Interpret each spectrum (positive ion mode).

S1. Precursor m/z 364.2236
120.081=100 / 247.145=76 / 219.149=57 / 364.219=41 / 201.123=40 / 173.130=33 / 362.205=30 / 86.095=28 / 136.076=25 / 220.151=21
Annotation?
[M+H]+ of C19H29N3O4; a weak lead is Phe-Val-Val, CC(C)C(NC(=O)C(NC(=O)C(N)Cc1ccccc1)C(C)C)C(=O)O or something close to it. (p = 0.51). It comes off at 171 s.
Annotated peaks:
120.081 C8H10N+
136.076 C8H10NO+
201.123 C9H17N2O3+
219.149 C13H19N2O+
364.219 C19H30N3O4+ (precursor)
Ranked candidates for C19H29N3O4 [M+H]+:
Phe-Val-Val, CC(C)C(NC(=O)C(NC(=O)C(N)Cc1ccccc1)C(C)C)C(=O)O: 25%
other: 75%

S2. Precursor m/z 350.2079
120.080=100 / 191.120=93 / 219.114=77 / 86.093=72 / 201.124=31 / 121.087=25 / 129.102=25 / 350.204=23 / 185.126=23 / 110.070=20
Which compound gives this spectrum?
Likely formula C18H27N3O4 ([M+H]+, ion C18H28N3O4+). It comes off at 171 s.

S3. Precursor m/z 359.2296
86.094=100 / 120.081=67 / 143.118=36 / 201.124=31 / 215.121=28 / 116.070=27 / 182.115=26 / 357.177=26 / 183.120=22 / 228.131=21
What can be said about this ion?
Composition C16H31N4O5+; not identified further. A better scan would help confirm this. It comes off at 171 s.

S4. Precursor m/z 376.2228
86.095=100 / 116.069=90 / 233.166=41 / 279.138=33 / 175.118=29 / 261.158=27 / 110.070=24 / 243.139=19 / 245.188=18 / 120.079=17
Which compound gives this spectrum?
Likely formula C20H29N3O4 ([M+H]+, ion C20H30N3O4+). It comes off at 173 s.

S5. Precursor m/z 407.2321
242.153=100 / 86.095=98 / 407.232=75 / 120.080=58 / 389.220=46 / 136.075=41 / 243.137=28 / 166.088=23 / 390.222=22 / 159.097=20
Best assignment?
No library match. No formula scored well. Mass differences fit H2O to 389.220. Small ions: 120.080 C8H10N+. Commonly read as 120.080 (phenylalanine immonium), though other structures fit. It comes off at 173 s.

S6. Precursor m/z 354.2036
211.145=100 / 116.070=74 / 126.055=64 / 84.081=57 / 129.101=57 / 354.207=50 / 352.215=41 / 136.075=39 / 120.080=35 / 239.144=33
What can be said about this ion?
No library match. No formula scored well. Small ions: 120.080 C8H10N+, 116.070 C5H10NO2+, 84.081 C5H10N+. Commonly read as 120.080 (phenylalanine immonium), 84.081 (lysine or pipecolate immonium), though other structures fit. It comes off at 174 s.

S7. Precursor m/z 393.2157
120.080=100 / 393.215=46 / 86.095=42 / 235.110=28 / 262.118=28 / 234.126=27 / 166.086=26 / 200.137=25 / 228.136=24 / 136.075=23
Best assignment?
Likely formula C19H28N4O5 ([M+H]+, ion C19H29N4O5+). A better scan would help confirm this. (p = 0.87). It comes off at 174 s.
Annotated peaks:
120.080 C8H10N+
136.075 C8H10NO+
166.086 C9H12NO2+
234.126 C17H16N+
262.118 C13H16N3O3+
393.215 C19H29N4O5+ (precursor)
Ranked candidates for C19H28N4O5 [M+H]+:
Asn-Ile-Phe, CCC(C)C(NC(=O)C(N)CC(N)=O)C(=O)NC(Cc1ccccc1)C(=O)O: 4%
Phe-Asn-Ile, CCC(C)C(NC(=O)C(CC(N)=O)NC(=O)C(N)Cc1ccccc1)C(=O)O: 3%
Asn-Leu-Phe, CC(C)CC(NC(=O)C(N)CC(N)=O)C(=O)NC(Cc1ccccc1)C(=O)O: 3%
other: 90%

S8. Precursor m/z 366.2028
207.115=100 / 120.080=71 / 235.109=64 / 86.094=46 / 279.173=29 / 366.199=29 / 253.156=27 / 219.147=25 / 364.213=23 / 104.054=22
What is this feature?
Likely formula C18H27N3O5 ([M+H]+, ion C18H28N3O5+). It comes off at 176 s.

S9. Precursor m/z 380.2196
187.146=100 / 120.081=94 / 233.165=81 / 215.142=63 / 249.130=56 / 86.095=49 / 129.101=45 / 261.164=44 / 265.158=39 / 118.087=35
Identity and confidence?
Best ion formula, uncertain: C19H30N3O5+. (p = 0.57). It comes off at 177 s.
Annotated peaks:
86.095 C5H12N+
120.081 C8H10N+
129.101 C6H13N2O+
233.165 C14H21N2O+
265.158 C17H19N3+•
Ranked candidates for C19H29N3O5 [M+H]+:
Phe-Ile-Thr, CCC(C)C(NC(=O)C(N)Cc1ccccc1)C(=O)NC(C(=O)O)C(C)O: 5%
Leu-Phe-Thr, CC(C)CC(N)C(=O)NC(Cc1ccccc1)C(=O)NC(C(=O)O)C(C)O: 4%
Thr-Leu-Phe, CC(C)CC(NC(=O)C(N)C(C)O)C(=O)NC(Cc1ccccc1)C(=O)O: 4%
Thr-Ile-Phe, CCC(C)C(NC(=O)C(N)C(C)O)C(=O)NC(Cc1ccccc1)C(=O)O: 3%
other: 84%

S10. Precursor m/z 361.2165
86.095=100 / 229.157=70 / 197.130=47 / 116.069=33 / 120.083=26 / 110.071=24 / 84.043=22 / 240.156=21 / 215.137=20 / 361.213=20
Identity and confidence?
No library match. No formula scored well. Small ions: 116.069 C5H10NO2+. It comes off at 178 s.

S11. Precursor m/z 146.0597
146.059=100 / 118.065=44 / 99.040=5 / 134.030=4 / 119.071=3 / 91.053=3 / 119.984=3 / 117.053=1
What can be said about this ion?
Composition C9H8NO+; not identified further. A better scan would help confirm this. (p = 0.93). It comes off at 180 s.
Annotated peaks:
91.053 C7H7+ (C2HNO lost)
118.065 C8H8N+ (CO lost)
146.059 C9H8NO+ (precursor)

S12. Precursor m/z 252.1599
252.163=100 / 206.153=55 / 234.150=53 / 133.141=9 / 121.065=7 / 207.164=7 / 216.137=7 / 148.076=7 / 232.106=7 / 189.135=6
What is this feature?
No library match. Ranked ion formulas (unconfirmed): C14H22NO3+ 0.96. Top candidate: [M+H]+ of C14H21NO3. Assuming C14H22NO3+: assigned ions: 234.150 C14H20NO2+, 216.137 C14H18NO+, 206.153 C13H20NO+, 148.076 C9H10NO+, 121.065 C8H9O+. Mass differences fit 2 H2O to 216.137, CH2O2 to 206.153. It comes off at 181 s.

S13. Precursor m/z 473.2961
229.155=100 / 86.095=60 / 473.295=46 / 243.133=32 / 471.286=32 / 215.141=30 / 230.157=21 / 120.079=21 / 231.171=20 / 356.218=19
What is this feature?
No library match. No formula scored well. It comes off at 181 s.

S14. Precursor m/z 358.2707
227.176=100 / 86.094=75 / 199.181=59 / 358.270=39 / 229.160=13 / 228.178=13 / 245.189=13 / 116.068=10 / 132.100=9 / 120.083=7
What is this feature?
Composition C18H36N3O4+; not identified further. A better scan would help confirm this. (p = 0.94). It comes off at 182 s.
Annotated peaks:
199.181 C11H23N2O+
227.176 C12H23N2O2+
245.189 C17H25O+
358.270 C18H36N3O4+ (precursor)
Ranked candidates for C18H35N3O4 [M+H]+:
Leu-leu-leu, CC(C)CC(N)C(=O)NC(CC(C)C)C(=O)NC(CC(C)C)C(=O)O: 15%
Ile-Ile-Ile, CCC(C)C(N)C(=O)NC(C(=O)NC(C(=O)O)C(C)CC)C(C)CC: 9%
Leu-Ile-Ile, CCC(C)C(NC(=O)C(NC(=O)C(N)CC(C)C)C(C)CC)C(=O)O: 5%
Leu-Leu-Ile, CCC(C)C(NC(=O)C(CC(C)C)NC(=O)C(N)CC(C)C)C(=O)O: 5%
Leu-Ile-Leu, CCC(C)C(NC(=O)C(N)CC(C)C)C(=O)NC(CC(C)C)C(=O)O: 4%
other: 62%

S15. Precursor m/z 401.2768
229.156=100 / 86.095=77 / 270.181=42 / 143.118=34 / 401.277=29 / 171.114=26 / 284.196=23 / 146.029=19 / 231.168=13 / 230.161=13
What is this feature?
Composition C19H37N4O5+; not identified further. A better scan would help confirm this. It comes off at 182 s.

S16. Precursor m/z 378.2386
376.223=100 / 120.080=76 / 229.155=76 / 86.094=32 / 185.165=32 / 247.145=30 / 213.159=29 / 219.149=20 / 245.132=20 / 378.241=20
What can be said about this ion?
Composition C20H32N3O4+; not identified further. Class: Polypeptides. (p = 0.93). It comes off at 183 s.
Annotated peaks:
120.080 C8H10N+
185.165 C10H21N2O+
213.159 C11H21N2O2+
219.149 C13H19N2O+
229.155 C11H21N2O3+
245.132 C19H17+
378.241 C20H32N3O4+ (precursor)

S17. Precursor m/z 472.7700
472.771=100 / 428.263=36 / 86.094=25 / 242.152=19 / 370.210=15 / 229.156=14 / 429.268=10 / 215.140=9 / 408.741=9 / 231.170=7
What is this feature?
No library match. No formula scored well. It comes off at 184 s.

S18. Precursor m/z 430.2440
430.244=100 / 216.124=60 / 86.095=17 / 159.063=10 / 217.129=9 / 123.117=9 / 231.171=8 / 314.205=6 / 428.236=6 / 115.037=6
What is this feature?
Best ion formula, uncertain: C21H36NO8+. A better scan would help confirm this. It comes off at 184 s.

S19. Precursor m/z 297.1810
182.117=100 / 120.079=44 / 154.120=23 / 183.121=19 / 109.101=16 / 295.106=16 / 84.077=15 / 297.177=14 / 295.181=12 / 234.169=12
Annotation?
Likely formula C15H24N2O4 ([M+H]+, ion C15H25N2O4+). It comes off at 185 s.

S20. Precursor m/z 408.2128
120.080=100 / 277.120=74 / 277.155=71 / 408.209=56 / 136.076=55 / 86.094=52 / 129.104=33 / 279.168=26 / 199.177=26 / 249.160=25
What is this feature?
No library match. No formula scored well. Mass differences fit C5H7NO3 to 279.168. Small ions: 120.080 C8H10N+. Commonly read as 120.080 (phenylalanine immonium), though other structures fit. It comes off at 186 s.

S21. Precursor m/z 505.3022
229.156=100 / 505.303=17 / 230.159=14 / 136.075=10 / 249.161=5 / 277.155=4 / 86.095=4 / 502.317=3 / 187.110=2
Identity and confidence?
[M+H]+ of C26H40N4O6; a weak lead is CCC(C)C(NC(=O)C1CCCN1C(=O)C(NC(=O)C(N)Cc1ccc(O)cc1)C(C)CC)C(=O)O or something close to it. (p = 0.53). It comes off at 187 s.
Annotated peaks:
136.075 C8H10NO+
229.156 C14H19N3+•
505.303 C26H41N4O6+ (precursor)
Ranked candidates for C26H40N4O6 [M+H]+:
CCC(C)C(NC(=O)C1CCCN1C(=O)C(NC(=O)C(N)Cc1ccc(O)cc1)C(C)CC)C(=O)O: 38%
CCC(C)C(NC(=O)C1CCCN1C(=O)C(CC(C)C)NC(=O)C(N)Cc1ccc(O)cc1)C(=O)O (in silico): 3%
CCC(C)C(NC(=O)C(N)Cc1ccc(O)cc1)C(=O)N1CCCC1C(=O)NC(CC(C)C)C(=O)O (in silico): 3%
other: 56%

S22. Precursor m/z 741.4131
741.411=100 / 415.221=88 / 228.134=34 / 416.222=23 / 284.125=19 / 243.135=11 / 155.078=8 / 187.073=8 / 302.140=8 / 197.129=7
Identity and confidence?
Best ion formula, uncertain: C33H57N8O11+. (p = 0.69). It comes off at 188 s.
Annotated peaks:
187.073 C8H7N6+
228.134 C10H18N3O3+
243.135 C12H15N6+
741.411 C33H57N8O11+ (precursor)

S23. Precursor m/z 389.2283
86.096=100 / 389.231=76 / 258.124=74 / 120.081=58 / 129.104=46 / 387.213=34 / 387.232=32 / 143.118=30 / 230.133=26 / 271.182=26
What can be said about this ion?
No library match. No formula scored well. Small ions: 143.118 C7H15N2O+, 120.081 C8H10N+, 86.096 C5H12N+. Commonly read as 120.081 (phenylalanine immonium), 86.096 (leucine or isoleucine immonium), though other structures fit. It comes off at 188 s.

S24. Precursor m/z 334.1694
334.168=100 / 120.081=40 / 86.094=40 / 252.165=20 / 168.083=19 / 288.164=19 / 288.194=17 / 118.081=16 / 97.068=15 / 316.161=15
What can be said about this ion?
Best ion formula, uncertain: C15H28NO5S+. A better scan would help confirm this. It comes off at 189 s.

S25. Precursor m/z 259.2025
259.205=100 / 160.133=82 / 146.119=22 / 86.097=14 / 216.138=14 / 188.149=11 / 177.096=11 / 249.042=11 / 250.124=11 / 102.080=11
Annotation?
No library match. No formula scored well. Small ions: 86.097 C5H12N+. Commonly read as 86.097 (leucine or isoleucine immonium), though other structures fit. It comes off at 191 s.

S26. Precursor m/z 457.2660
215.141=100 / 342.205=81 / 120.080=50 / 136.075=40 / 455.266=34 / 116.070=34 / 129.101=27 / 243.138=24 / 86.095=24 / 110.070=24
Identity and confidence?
Best ion formula, uncertain: C21H37N4O7+. A better scan would help confirm this. (p = 0.75). It comes off at 191 s.
Annotated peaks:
116.070 C5H10NO2+
120.080 C8H10N+
129.101 C6H13N2O+
136.075 C8H10NO+
215.141 C13H17N3+•
243.138 C16H19O2+
342.205 C19H26N4O2+•

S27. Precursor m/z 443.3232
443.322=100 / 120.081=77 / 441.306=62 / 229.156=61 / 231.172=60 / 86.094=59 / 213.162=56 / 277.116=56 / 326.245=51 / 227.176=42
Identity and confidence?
Best ion formula, uncertain: C22H43N4O5+. It comes off at 192 s.

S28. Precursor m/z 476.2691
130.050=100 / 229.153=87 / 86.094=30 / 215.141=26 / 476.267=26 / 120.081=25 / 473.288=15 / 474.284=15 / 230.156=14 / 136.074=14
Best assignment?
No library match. No formula scored well. Small ions: 130.050 C5H8NO3+, 120.081 C8H10N+. Commonly read as 120.081 (phenylalanine immonium), though other structures fit. It comes off at 193 s.

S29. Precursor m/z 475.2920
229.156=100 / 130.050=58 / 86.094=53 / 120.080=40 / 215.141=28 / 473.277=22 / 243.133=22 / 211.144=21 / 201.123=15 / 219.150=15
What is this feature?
Best ion formula, uncertain: C25H39N4O5+. (p = 0.59). It comes off at 194 s.
Annotated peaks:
120.080 C8H10N+
130.050 C5H8NO3+
201.123 C9H17N2O3+
211.144 C11H19N2O2+
215.141 C13H17N3+•
229.156 C14H19N3+•
243.133 C11H19N2O4+

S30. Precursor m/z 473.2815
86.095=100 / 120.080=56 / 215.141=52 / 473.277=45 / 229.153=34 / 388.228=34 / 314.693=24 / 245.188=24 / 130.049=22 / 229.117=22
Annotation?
Likely formula C22H40N4O5S ([M+H]+, ion C22H41N4O5S+). A better scan would help confirm this. (p = 0.80). It comes off at 196 s.
Annotated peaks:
86.095 C5H12N+
120.080 C8H10N+
215.141 C13H17N3+•
229.117 C10H17N2O4+
229.153 C11H21N2O3+
473.277 C22H41N4O5S+ (precursor)

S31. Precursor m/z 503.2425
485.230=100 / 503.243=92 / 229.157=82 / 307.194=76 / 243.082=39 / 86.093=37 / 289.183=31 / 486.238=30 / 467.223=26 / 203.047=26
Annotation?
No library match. Ranked ion formulas (unconfirmed): C23H39N2O8S+ 0.39. Mass differences fit H2O to 485.230. It comes off at 196 s.

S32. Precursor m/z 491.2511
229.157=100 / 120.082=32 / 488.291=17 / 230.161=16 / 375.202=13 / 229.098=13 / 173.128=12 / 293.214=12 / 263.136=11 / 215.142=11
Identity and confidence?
Best ion formula, uncertain: C24H35N4O7+. (p = 0.57). It comes off at 197 s.
Annotated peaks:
173.128 C8H17N2O2+
215.142 C15H19O+
229.098 C13H13N2O2+
229.157 C14H19N3+•
293.214 C21H27N+•
375.202 C19H27N4O4+

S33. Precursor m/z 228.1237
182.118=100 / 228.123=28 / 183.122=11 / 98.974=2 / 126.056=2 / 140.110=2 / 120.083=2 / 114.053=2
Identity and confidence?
Composition C11H18NO4+; not identified further. A better scan would help confirm this. It comes off at 199 s.

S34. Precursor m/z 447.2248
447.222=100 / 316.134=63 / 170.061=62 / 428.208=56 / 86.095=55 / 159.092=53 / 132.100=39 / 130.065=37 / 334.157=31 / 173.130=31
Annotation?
Best ion formula, uncertain: C22H31N4O6+. (p = 0.58). It comes off at 200 s.
Annotated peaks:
130.065 C9H8N+
159.092 C10H11N2+
170.061 C11H8NO+
316.134 C21H18NO2+
447.222 C22H31N4O6+ (precursor)
Ranked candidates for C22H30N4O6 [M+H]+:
CCC(C)C(NC(=O)C(CCC(=O)O)NC(=O)C(N)Cc1c[nH]c2ccccc12)C(=O)O: 11%
CC(C)CC(NC(=O)C(CCC(=O)O)NC(=O)C(N)Cc1c[nH]c2ccccc12)C(=O)O: 6%
CC(C)CC(NC(=O)C(Cc1c[nH]c2ccccc12)NC(=O)C(N)CCC(=O)O)C(=O)O: 5%
CCC(C)C(NC(=O)C(Cc1c[nH]c2ccccc12)NC(=O)C(N)CCC(=O)O)C(=O)O: 4%
other: 74%

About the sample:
Sample origin: Mus musculus
Acquired on: maXis
Study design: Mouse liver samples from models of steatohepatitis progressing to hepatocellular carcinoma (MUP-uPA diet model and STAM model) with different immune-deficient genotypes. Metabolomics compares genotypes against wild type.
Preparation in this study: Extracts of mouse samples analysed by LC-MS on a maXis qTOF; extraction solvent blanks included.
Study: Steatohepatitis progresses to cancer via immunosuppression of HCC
Tags: HCC, NAFLD, NASH
MassIVE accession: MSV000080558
